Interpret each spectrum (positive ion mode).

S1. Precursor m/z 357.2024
96.018	1
138.029	1
214.107	1
286.153	1
325.176	10	C19H26NaO3+ loss of CH4O
326.180	1
357.202	100	C20H30NaO4+ precursor
-> Likely formula C20H30O4 ([M+Na]+, ion C20H30NaO4+). Eluted at 412 s.

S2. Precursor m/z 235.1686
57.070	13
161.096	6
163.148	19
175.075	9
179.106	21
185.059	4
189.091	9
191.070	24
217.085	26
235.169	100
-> Likely formula C15H22O2 ([M+H]+, ion C15H23O2+). Eluted at 421 s.

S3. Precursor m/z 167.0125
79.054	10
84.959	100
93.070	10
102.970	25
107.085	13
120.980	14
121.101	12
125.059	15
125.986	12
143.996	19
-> Best ion formula, uncertain: C11H3O2+. May be an in-source fragment. Some main peaks are unassigned, so the spectrum may be mixed. Eluted at 416 s.

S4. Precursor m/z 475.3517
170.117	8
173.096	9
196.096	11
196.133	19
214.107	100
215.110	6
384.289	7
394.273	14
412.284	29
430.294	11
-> Mass differences fit C2H7N to 430.294. Ranked ion formulas (unconfirmed): C28H47N2O4+ 0.83. Top candidate: [M+H]+ of C28H46N2O4. Under C28H47N2O4+: fragments: 430.294 C26H40NO4+, 412.284 C26H38NO3+, 394.273 C26H36NO2+, 384.289 C25H38NO2+, 214.107 C10H16NO4+, 196.133 C11H18NO2+, 196.096 C10H14NO3+, 173.096 C12H13O+, 170.117 C9H16NO2+. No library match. Eluted at 418 s.

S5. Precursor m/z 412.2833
170.117	22	C9H16NO2+
182.117	60	C10H16NO2+
196.133	12	C11H18NO2+
213.163	15	C16H21+ loss of C10H17NO3
214.107	100
224.164	10	C13H22NO2+ loss of C13H16O
231.174	12	C16H23O+ loss of C10H15NO2
325.176	17
394.274	25	C26H36NO2+ loss of H2O
412.285	60	C26H38NO3+ precursor
-> The ion is C26H38NO3+. Eluted at 415 s.

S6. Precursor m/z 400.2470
105.070	24	C8H9+
107.085	20	C8H11+
145.101	30	C11H13+
159.116	16	C12H15+
178.086	15	C10H12NO2+
196.096	42	C10H14NO3+
201.163	100	C15H21+ loss of C9H13NO4
358.206	32
382.236	31	C24H32NO3+ loss of H2O
400.245	41	C24H34NO4+ precursor
-> Likely Altersetin, CC=CC=CC1C=CC2CC(C)CCC2C1(C)C(O)=C1C(=O)NC(C(C)O)C1=O (C24H33NO4, [M+H]+). Eluted at 412 s.
Chance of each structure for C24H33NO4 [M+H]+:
- Altersetin, CC=CC=CC1C=CC2CC(C)CCC2C1(C)C(O)=C1C(=O)NC(C(C)O)C1=O (0.80)
- CC=CC=CC1C=CC2CC(C)CCC2C1(C)C(O)=C1C(=O)C(CO)N(C)C1=O (0.10)
- something else (0.10)

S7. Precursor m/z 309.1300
59.049	3	C3H7O+
69.070	3	C5H9+
81.070	2	C6H9+
83.085	2	C6H11+
95.085	3	C7H11+
98.060	2
109.101	2	C8H13+
207.065	2	C11H11O4+ loss of C3H11NaO2
291.194	2
309.130	100	C14H22NaO6+ precursor
-> Best ion formula, uncertain: C14H22NaO6+. Eluted at 423 s.

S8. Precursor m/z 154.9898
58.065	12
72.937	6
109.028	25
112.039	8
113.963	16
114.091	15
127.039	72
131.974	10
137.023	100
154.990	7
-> Likely iron adduct ion: FeC4H7N2O+. This scan alone may not settle the call. Eluted at 420 s.

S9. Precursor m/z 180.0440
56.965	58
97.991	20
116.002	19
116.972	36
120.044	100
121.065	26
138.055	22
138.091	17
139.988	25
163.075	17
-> No confident formula. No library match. Eluted at 408 s.

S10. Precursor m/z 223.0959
111.044	42	C6H7O2+ loss of C6H8O2
113.963	30
141.958	26
145.064	19	C10H9O+ loss of C2H6O3
149.059	18	C9H9O2+ loss of C3H6O2
159.969	36
181.085	100	C10H13O3+ loss of C2H2O
182.985	25
205.085	48	C12H13O3+ loss of H2O
223.096	97	C12H15O4+ precursor
-> Likely formula C12H14O4 ([M+H]+, ion C12H15O4+). Eluted at 404 s.

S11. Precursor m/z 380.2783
161.132	71	C12H17+
169.101	28	C13H13+
189.127	27	C13H17O+ loss of C9H21NO3
239.179	40
243.174	94
257.189	37
261.184	80	C17H25O2+ loss of C5H13NO2
285.184	31	C19H25O2+ loss of C3H13NO2
303.195	31	C19H27O3+ loss of C3H11NO
317.210	100	C20H29O3+ loss of C2H9NO
-> Likely formula C22H34O4 ([M+NH4]+, ion C22H38NO4+). This scan alone may not settle the call. Eluted at 412 s.

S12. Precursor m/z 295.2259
67.054	26	C5H7+
69.070	22	C5H9+
81.070	29	C6H9+
93.070	29	C7H9+
95.049	22	C6H7O+
107.085	26	C8H11+ loss of C10H20O3
133.101	16	C10H13+ loss of C8H18O3
151.111	49	C10H15O+ loss of C8H16O2
161.132	19	C12H17+ loss of C6H14O3
277.215	100	C18H29O2+ loss of H2O
-> Likely formula C18H30O3 ([M+H]+, ion C18H31O3+). Likely class: Fatty Acyls. Eluted at 411 s.

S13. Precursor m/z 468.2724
109.101	3	C8H13+
154.086	3	C8H12NO2+
167.079	9
236.089	6	C10H15NNaO4+
309.075	4
422.158	7
427.283	3
450.260	24	C26H37NNaO4+ loss of H2O
451.264	5
468.269	100	C26H39NNaO5+ precursor
-> Likely formula C26H39NO5 ([M+Na]+, ion C26H39NNaO5+). Eluted at 410 s.

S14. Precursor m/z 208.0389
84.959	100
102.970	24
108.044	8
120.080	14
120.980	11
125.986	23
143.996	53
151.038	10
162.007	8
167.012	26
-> Likely calcium adduct ion: CaC7H10N3O2+. This scan alone may not settle the call. Eluted at 405 s.

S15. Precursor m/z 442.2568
69.070	14	C5H9+
81.070	13	C6H9+
119.085	100	C9H11+
135.080	13	C9H11O+
167.079	49
214.107	14	C10H16NO4+
229.158	14	C16H21O+
257.153	18	C17H21O2+ loss of C9H15NO3
325.176	12
442.255	18	C26H36NO5+ precursor
-> The ion is C26H36NO5+. This scan alone may not settle the call. Eluted at 407 s.

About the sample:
Sample origin: Alternaria
Mass spectrometer: Q Exactive
Preparation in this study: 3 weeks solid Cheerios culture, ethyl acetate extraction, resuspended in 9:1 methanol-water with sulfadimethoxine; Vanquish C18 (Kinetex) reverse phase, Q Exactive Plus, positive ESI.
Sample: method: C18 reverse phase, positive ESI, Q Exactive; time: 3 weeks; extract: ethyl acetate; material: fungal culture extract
Title: Chemical and Genetic Fungal Diversity
Keywords: LCMS, ALTERNARIA
